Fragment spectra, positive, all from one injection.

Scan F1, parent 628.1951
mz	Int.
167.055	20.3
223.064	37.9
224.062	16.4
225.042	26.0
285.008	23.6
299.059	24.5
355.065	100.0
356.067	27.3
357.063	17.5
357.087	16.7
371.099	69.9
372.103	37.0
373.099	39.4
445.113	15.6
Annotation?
Likely siloxane background ion. A better scan would help confirm this. Retention time: 343 s.

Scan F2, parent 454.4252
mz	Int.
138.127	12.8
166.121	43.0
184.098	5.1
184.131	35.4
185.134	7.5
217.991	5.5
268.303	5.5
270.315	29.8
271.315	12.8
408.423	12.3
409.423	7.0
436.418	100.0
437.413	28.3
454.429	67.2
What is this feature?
The ion is C28H56NO3+. A better scan would help confirm this. Retention time: 352 s.

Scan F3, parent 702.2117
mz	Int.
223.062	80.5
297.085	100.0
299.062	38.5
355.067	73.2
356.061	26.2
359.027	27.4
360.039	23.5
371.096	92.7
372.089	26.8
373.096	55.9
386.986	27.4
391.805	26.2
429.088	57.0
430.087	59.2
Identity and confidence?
Likely siloxane background ion. A better scan would help confirm this. Retention time: 364 s.

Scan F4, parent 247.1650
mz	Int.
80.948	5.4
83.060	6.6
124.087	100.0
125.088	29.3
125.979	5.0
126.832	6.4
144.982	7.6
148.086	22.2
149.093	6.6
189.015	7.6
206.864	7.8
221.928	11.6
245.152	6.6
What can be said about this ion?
Tentative composition C12H19N6+. A better scan would help confirm this. Retention time: 373 s.

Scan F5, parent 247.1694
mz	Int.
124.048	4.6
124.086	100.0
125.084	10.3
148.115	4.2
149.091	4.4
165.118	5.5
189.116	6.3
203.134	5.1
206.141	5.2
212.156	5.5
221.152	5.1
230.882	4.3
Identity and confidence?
Tentative composition C16H23O2+. A better scan would help confirm this. Retention time: 375 s.

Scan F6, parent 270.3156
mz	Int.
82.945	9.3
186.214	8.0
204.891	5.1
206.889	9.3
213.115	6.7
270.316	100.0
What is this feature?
Tentative composition C18H40N+. Retention time: 376 s.

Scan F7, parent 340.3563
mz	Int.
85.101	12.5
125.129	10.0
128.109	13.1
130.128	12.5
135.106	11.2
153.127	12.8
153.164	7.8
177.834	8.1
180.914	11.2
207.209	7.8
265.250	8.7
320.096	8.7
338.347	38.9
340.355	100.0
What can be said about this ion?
Tentative composition C22H46NO+. A better scan would help confirm this. Retention time: 380 s.

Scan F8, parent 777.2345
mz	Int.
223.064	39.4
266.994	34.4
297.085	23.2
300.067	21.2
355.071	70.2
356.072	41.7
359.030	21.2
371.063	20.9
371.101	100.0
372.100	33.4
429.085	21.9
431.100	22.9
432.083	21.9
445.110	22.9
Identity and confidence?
Likely siloxane background ion. A better scan would help confirm this. Retention time: 383 s.

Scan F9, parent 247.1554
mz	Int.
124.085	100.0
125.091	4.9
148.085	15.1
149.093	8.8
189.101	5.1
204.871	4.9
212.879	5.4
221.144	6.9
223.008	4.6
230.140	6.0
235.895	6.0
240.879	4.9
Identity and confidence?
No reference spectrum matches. Candidate ion formulas, none certain: C13H19N4O+ 0.14. Retention time: 395 s.

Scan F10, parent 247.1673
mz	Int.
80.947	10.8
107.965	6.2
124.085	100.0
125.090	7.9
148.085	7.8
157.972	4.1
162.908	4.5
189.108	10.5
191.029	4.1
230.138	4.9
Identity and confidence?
Tentative composition C12H19N6+. A better scan would help confirm this. Retention time: 400 s.

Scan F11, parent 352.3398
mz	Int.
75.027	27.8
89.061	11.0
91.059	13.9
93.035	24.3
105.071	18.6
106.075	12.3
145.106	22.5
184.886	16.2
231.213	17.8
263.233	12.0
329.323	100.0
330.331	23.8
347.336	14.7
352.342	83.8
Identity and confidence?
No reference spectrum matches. No formula scored well. Retention time: 405 s.

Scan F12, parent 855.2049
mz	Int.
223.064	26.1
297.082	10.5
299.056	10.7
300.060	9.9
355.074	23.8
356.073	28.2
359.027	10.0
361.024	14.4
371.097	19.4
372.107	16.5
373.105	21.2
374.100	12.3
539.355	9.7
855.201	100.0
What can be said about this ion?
Tentative composition C42H40NaO18+. A better scan would help confirm this. Retention time: 407 s.

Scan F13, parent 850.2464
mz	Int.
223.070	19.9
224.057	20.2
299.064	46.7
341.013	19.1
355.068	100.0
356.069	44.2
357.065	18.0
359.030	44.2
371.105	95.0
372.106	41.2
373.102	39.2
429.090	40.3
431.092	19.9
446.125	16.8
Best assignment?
Likely siloxane background ion. A better scan would help confirm this. Retention time: 407 s.

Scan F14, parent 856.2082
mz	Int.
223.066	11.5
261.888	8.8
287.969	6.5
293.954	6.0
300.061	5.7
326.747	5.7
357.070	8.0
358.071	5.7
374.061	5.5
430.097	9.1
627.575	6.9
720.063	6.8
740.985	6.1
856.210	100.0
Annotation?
Tentative composition C42H40NaO18+. The selected precursor is its M+1 isotope peak. Retention time: 409 s.

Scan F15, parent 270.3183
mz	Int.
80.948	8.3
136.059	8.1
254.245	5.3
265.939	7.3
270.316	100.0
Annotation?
The ion is C18H40N+. A better scan would help confirm this. Retention time: 410 s.

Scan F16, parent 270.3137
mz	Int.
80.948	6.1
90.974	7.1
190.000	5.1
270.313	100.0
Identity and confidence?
Tentative composition C18H40N+. Retention time: 412 s.

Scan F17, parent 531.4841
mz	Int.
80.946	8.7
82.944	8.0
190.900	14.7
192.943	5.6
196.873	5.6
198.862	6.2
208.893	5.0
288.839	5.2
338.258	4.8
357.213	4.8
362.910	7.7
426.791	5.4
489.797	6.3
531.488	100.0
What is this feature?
The ion is C32H64N2NaO2+. This ion alone may not settle the call. Retention time: 423 s.

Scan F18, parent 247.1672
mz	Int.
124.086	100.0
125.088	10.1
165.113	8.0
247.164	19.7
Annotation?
Fragments: 165.113 C8H13N4+, 124.086 C6H10N3+. Tentative composition C12H19N6+. Retention time: 445 s.

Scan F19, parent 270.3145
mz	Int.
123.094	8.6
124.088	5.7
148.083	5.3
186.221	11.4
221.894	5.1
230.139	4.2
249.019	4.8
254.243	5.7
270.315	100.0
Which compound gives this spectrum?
Tentative composition C18H40N+. Retention time: 445 s.

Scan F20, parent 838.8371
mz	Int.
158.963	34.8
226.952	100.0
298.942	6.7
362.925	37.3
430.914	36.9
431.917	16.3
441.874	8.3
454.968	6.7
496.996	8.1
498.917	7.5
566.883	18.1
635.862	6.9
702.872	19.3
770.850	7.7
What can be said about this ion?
Likely salt cluster ion: C12H8O20F6Na11+. A better scan would help confirm this. Retention time: 450 s.

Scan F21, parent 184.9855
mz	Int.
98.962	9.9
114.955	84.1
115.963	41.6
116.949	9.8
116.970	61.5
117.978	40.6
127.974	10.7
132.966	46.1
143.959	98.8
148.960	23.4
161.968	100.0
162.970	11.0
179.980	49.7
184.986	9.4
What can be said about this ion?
Likely inorganic or metal-containing ion. Retention time: 451 s.

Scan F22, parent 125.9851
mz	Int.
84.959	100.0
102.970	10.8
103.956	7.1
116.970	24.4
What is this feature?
Likely inorganic or metal-containing ion. Retention time: 453 s.

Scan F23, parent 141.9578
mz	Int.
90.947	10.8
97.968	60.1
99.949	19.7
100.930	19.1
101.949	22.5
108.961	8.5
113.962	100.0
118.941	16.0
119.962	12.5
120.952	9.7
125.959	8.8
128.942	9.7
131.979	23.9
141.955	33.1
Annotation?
Likely inorganic or metal-containing ion. A better scan would help confirm this. Retention time: 454 s.

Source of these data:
Organism or sample type: Homo sapiens
MS platform: maXis
Study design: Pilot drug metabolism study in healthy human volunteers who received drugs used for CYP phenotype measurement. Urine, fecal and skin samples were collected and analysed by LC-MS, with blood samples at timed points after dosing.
Run type: standard
Data set: DrugMetabolism
Repository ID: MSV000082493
